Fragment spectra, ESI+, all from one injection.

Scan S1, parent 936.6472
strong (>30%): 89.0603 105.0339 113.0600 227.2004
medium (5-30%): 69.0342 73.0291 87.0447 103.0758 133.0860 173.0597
By mass alone: 89.0603 C4H9O2+, 87.0447 C4H7O2+, 73.0291 C3H5O2+. RT = 1628 s

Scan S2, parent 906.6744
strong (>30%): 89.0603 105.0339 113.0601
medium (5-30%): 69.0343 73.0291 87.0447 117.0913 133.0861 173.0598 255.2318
By mass alone: 89.0603 C4H9O2+, 87.0447 C4H7O2+, 73.0291 C3H5O2+. RT = 1629 s

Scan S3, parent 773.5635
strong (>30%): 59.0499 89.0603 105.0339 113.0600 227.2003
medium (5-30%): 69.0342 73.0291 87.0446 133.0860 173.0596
By mass alone: 89.0603 C4H9O2+, 87.0446 C4H7O2+, 73.0291 C3H5O2+, 59.0499 C3H7O+. RT = 1630 s

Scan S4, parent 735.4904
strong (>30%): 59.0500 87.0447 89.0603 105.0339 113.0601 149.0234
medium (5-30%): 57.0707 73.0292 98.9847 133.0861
Formula candidates: C38H71O13+ (95% of fragment height). By mass alone: 89.0603 C4H9O2+, 87.0447 C4H7O2+, 73.0292 C3H5O2+, 59.0500 C3H7O+, 57.0707 C4H9+. RT = 1631 s

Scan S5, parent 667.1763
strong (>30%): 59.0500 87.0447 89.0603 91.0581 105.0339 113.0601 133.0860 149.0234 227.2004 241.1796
By mass alone: 89.0603 C4H9O2+, 87.0447 C4H7O2+, 59.0500 C3H7O+. RT = 1631 s

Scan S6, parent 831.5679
strong (>30%): 59.0500 [C3H7O+] 89.0603 [C4H9O2+] 105.0339 [C7H5O+] 113.0601 [C6H9O2+] 227.2004 [C14H27O2+]
medium (5-30%): 73.0291 [C3H5O2+] 87.0447 [C4H7O2+] 103.0758 [C5H11O2+] 133.0860 173.0598
Tentatively CCCCCCCCCCCC(=O)OCCOCCOCCOCCOCCOCCOCCOCCOCCOCCOCCOCCOCCOCCOC or a related isomer (C41H82O16, [M+H]+). Confidence 0.59. RT = 1632 s.
Possible structures for C41H82O16 [M+H]+ (probability): 59% CCCCCCCCCCCC(=O)OCCOCCOCCOCCOCCOCCOCCOCCOCCOCCOCCOCCOCCOCCOC; 41% not listed

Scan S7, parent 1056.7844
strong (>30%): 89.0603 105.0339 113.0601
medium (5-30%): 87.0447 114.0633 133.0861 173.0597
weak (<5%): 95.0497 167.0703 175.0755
By mass alone: 89.0603 C4H9O2+, 87.0447 C4H7O2+. RT = 1633 s

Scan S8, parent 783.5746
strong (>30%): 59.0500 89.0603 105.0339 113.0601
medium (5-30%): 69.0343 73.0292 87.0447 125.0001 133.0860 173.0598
By mass alone: 89.0603 C4H9O2+, 87.0447 C4H7O2+, 73.0292 C3H5O2+, 59.0500 C3H7O+. RT = 1633 s

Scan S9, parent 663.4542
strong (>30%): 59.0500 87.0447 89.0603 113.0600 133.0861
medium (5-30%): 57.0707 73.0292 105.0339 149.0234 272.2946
By mass alone: 89.0603 C4H9O2+, 87.0447 C4H7O2+, 73.0292 C3H5O2+, 59.0500 C3H7O+, 57.0707 C4H9+. RT = 1634 s

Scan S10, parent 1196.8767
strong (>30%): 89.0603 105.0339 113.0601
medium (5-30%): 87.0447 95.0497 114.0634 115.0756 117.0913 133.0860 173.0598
By mass alone: 89.0603 C4H9O2+, 87.0447 C4H7O2+. RT = 1635 s

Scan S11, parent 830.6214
strong (>30%): 59.0500 [C3H7O+] 89.0603 [C4H9O2+] 105.0339 [C7H5O+] 113.0600 [C6H9O2+] 227.2004 [C14H27O2+]
medium (5-30%): 73.0291 [C3H5O2+] 87.0446 [C4H7O2+] 103.0758 [C5H11O2+] 133.0860 149.0234
Tentative composition C42H88NO14+. This spectrum alone may not be enough to confirm it. Confidence 0.58. RT = 1635 s.
Possible structures for C42H84O14 [M+NH4]+ (probability): 35% CCCCCCCCCCCCCCCCCC(=O)OCCOCCOCCOCCOCCOCCOCCOCCOCCOCCOCCOCCO; 65% not listed

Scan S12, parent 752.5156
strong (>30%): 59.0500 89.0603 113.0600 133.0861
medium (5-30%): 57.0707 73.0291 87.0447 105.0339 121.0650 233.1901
Formula candidates: C38H74NO13+ (100% of fragment height). By mass alone: 89.0603 C4H9O2+, 87.0447 C4H7O2+, 73.0291 C3H5O2+, 59.0500 C3H7O+, 57.0707 C4H9+. RT = 1635 s

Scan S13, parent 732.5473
strong (>30%): 59.0500 [C3H7O+] 87.0447 [C4H7O2+] 89.0603 [C4H9O2+] 105.0339 [C7H5O+] 113.0600 [C6H9O2+] 227.2004 [C14H27O2+]
medium (5-30%): 73.0291 [C3H5O2+] 133.0860 149.0233 228.2039
Tentative composition C36H78NO13+. Confidence 0.56. RT = 1636 s

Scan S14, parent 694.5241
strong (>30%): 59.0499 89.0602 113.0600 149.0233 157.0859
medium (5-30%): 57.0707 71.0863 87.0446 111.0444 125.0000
By mass alone: 89.0602 C4H9O2+, 87.0446 C4H7O2+, 71.0863 C5H11+, 59.0499 C3H7O+, 57.0707 C4H9+. RT = 1637 s

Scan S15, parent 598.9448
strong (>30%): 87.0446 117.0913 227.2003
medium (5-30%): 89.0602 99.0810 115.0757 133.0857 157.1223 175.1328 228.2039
By mass alone: 89.0602 C4H9O2+, 87.0446 C4H7O2+. RT = 1637 s

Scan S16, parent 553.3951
strong (>30%): 227.2003 [C14H27O2+]
medium (5-30%): 57.0707 [C4H9+] 59.0500 [C3H7O+] 71.0863 [C5H11+] 87.0447 [C4H7O2+] 89.0603 [C4H9O2+] 133.0860 228.2037
weak (<5%): 85.1017 171.1376
Tentative composition C28H57O10+. Confidence 0.80. RT = 1637 s

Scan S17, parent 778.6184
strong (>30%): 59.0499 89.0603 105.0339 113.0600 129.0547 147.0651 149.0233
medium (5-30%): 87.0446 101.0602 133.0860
By mass alone: 89.0603 C4H9O2+, 87.0446 C4H7O2+, 59.0499 C3H7O+. RT = 1637 s

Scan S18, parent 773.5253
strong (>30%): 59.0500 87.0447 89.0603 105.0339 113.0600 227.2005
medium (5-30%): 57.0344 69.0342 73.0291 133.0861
By mass alone: 89.0603 C4H9O2+, 87.0447 C4H7O2+, 73.0291 C3H5O2+, 59.0500 C3H7O+, 57.0344 C3H5O+. RT = 1638 s

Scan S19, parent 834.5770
strong (>30%): 89.0603 [C4H9O2+] 105.0339 [C7H5O+] 113.0601 [C6H9O2+] 227.2004 [C14H27O2+]
medium (5-30%): 59.0500 [C3H7O+] 73.0292 [C3H5O2+] 87.0447 [C4H7O2+] 133.0861 173.0598 228.2038
[M+NH4]+ of C40H80O16; probably CCCCCCCCCCCC(=O)OCCOCCOCCOCCOCCOCCOCCOCCOCCOCCOCCOCCOCCOCCO or a near isomer. Confidence 0.70. RT = 1638 s.
Possible structures for C40H80O16 [M+NH4]+ (probability): 70% CCCCCCCCCCCC(=O)OCCOCCOCCOCCOCCOCCOCCOCCOCCOCCOCCOCCOCCOCCO; 30% not listed

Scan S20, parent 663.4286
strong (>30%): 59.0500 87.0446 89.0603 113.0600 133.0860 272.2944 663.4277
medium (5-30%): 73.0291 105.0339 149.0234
By mass alone: 89.0603 C4H9O2+, 87.0446 C4H7O2+, 73.0291 C3H5O2+, 59.0500 C3H7O+. RT = 1638 s

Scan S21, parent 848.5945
strong (>30%): 227.2004 [C14H27O2+]
medium (5-30%): 59.0500 [C3H7O+] 89.0603 [C4H9O2+] 103.0758 [C5H11O2+] 105.0339 [C7H5O+] 113.0600 [C6H9O2+] 228.2038
weak (<5%): 86.0970 87.0447 [C4H7O2+] 133.0860
[M+NH4]+ of C41H82O16; probably CCCCCCCCCCCC(=O)OCCOCCOCCOCCOCCOCCOCCOCCOCCOCCOCCOCCOCCOCCOC or a near isomer. Confidence 0.74. RT = 1639 s.
Possible structures for C41H82O16 [M+NH4]+ (probability): 74% CCCCCCCCCCCC(=O)OCCOCCOCCOCCOCCOCCOCCOCCOCCOCCOCCOCCOCCOCCOC; 26% not listed

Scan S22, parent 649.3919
strong (>30%): 59.0500 [C3H7O+] 87.0447 [C4H7O2+] 89.0603 [C4H9O2+] 105.0339 [C7H5O+] 113.0601 [C6H9O2+] 133.0860 244.2634
medium (5-30%): 57.0343 [C3H5O+] 73.0291 [C3H5O2+] 149.0234
Likely formula C31H62O11 ([M+K]+, ion C31H62KO11+). Another ion of the same compound would help confirm this. Confidence 0.77. RT = 1639 s

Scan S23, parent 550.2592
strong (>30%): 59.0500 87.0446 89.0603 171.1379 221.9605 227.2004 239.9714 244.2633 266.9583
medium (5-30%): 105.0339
By mass alone: 89.0603 C4H9O2+, 87.0446 C4H7O2+, 59.0500 C3H7O+. RT = 1639 s

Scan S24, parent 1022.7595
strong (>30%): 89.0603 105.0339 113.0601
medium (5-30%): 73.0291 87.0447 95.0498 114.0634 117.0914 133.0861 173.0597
By mass alone: 89.0603 C4H9O2+, 87.0447 C4H7O2+, 73.0291 C3H5O2+. RT = 1639 s

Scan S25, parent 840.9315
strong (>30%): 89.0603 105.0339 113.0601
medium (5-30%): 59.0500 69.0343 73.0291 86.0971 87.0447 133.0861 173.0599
By mass alone: 89.0603 C4H9O2+, 87.0447 C4H7O2+, 86.0971 C5H12N+, 73.0291 C3H5O2+, 59.0500 C3H7O+. RT = 1639 s

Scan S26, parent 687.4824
strong (>30%): 59.0500 [C3H7O+] 89.0603 227.2004 [C14H27O2+]
medium (5-30%): 73.0291 [C3H5O2+] 87.0446 [C4H7O2+] 105.0339 [C7H5O+] 113.0600 [C6H9O2+] 133.0860 149.0234 228.2038
Tentative composition C39H68NaO8+. This spectrum alone may not be enough to confirm it. Confidence 0.54. RT = 1640 s

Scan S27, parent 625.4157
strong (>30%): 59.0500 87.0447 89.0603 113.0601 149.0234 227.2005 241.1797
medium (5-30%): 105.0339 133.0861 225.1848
By mass alone: 89.0603 C4H9O2+, 87.0447 C4H7O2+, 59.0500 C3H7O+. RT = 1640 s

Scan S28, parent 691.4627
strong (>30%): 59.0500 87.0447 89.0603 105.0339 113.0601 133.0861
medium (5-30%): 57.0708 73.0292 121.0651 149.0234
Formula candidates: C36H67O12+ (100% of fragment height). By mass alone: 89.0603 C4H9O2+, 87.0447 C4H7O2+, 73.0292 C3H5O2+, 59.0500 C3H7O+, 57.0708 C4H9+. RT = 1641 s

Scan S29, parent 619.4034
strong (>30%): 59.0500 [C3H7O+] 87.0447 [C4H7O2+] 89.0603 [C4H9O2+] 113.0601 [C6H9O2+] 133.0861 619.4023 [precursor]
medium (5-30%): 57.0708 [C4H9+] 73.0291 [C3H5O2+] 105.0339 [C7H5O+] 227.2006 [C14H27O2+]
Tentative composition C30H60NaO11+. Another ion of the same compound would help confirm this. Confidence 0.68. RT = 1642 s

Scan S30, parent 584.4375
strong (>30%): 227.2004 [C14H27O2+]
medium (5-30%): 59.0500 [C3H7O+] 103.0758 [C5H11O2+] 228.2038
weak (<5%): 89.0603
[M+NH4]+ of C29H58O10; probably CCCCCCCCCCCC(=O)OCCOCCOCCOCCOCCOCCOCCOCCOC or a near isomer. Class: Fatty Acyls. Confidence 0.73. RT = 1642 s.
Possible structures for C29H58O10 [M+NH4]+ (probability): 73% CCCCCCCCCCCC(=O)OCCOCCOCCOCCOCCOCCOCCOCCOC; 27% not listed

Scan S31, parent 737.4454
strong (>30%): 59.0500 [C3H7O+] 87.0447 [C4H7O2+] 89.0603 [C4H9O2+] 105.0339 [C7H5O+] 113.0600 [C6H9O2+] 149.0233
medium (5-30%): 73.0291 [C3H5O2+] 98.9847 [C2H4KO2+] 133.0861 173.0597
Likely formula C35H70O13 ([M+K]+, ion C35H70KO13+). Another ion of the same compound would help confirm this. Confidence 0.77. RT = 1642 s

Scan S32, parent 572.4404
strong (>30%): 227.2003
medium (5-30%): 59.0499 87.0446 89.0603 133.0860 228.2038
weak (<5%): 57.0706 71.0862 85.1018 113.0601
By mass alone: 89.0603 C4H9O2+, 87.0446 C4H7O2+, 59.0499 C3H7O+. RT = 1643 s

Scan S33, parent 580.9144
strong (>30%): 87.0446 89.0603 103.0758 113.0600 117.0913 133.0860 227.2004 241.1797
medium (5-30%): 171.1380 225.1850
By mass alone: 89.0603 C4H9O2+, 87.0446 C4H7O2+. RT = 1644 s

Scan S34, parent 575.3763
strong (>30%): 59.0500 [C3H7O+] 89.0603 [C4H9O2+] 575.3760 [precursor]
medium (5-30%): 57.0707 [C4H9+] 71.0863 [C5H11+] 87.0447 [C4H7O2+] 105.0339 [C7H5O+] 113.0600 [C6H9O2+] 133.0860 227.2005 [C14H27O2+]
Likely formula C28H56O10 ([M+Na]+, ion C28H56NaO10+). Confidence 0.81. RT = 1644 s.
Possible structures for C28H56O10 [M+Na]+ (probability): 15% CCCCCCCCCCCC(=O)OCCOCCOCCOCCOCCOCCOCCOCCO; 85% not listed

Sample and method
Organism or sample type: Theonella swinhoei
Acquired on: Q Exactive
Strain: yellow chemotype
Dataset: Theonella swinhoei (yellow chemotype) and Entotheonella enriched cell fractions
